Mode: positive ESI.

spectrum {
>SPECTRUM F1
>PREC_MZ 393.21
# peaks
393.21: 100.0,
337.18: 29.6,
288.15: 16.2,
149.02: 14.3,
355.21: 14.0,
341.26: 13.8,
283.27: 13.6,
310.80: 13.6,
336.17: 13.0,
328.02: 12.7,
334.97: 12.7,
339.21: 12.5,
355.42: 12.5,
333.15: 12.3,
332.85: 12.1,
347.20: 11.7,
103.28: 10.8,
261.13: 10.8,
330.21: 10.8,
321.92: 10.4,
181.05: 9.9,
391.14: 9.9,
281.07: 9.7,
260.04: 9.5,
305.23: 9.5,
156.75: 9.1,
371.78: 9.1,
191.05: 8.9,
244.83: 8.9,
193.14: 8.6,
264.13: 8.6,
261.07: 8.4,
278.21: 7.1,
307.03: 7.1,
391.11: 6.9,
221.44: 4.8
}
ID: Ion formula probably C16H34NaO9+. This ion alone may not settle the call. Eluted at 2.5 min.

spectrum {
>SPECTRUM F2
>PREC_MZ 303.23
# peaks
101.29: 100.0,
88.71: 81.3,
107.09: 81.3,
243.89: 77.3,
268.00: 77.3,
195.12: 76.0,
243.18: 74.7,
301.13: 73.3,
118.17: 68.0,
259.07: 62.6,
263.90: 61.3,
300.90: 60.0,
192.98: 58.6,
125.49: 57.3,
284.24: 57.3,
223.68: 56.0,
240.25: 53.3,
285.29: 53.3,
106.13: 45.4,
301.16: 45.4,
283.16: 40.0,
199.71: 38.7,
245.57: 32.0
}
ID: Ion formula C20H31O2+; adduct and structure open. A better scan would help confirm this. Eluted at 7.5 min.

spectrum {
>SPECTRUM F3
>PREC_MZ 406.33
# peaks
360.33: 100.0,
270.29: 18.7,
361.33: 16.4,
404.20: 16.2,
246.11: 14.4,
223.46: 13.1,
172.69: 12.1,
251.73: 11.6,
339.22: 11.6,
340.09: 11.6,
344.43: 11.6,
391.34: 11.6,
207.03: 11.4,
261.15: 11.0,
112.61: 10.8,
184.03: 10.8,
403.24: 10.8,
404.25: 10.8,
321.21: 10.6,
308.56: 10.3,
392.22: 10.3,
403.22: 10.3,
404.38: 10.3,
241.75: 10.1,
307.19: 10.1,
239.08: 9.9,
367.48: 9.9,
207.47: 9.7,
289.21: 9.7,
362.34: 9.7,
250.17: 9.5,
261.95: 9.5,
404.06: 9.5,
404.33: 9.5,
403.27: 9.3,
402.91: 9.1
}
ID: Ion formula probably C25H44NO3+. A better scan would help confirm this. Eluted at 9.4 min.

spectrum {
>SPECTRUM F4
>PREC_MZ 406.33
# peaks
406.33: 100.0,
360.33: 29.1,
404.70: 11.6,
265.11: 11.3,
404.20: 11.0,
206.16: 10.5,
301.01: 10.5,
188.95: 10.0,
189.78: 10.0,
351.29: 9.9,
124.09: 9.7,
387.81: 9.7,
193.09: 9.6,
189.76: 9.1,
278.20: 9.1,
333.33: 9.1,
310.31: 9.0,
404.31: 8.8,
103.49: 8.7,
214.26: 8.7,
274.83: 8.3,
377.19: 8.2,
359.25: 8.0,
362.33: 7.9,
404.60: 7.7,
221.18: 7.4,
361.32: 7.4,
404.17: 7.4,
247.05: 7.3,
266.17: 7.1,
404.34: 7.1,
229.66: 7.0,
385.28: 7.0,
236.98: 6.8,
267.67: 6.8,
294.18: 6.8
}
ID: Ion formula probably C25H44NO3+. A better scan would help confirm this. Eluted at 9.5 min.

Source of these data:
Source given for the study: Homo sapiens
Acquired on: maXis
Project: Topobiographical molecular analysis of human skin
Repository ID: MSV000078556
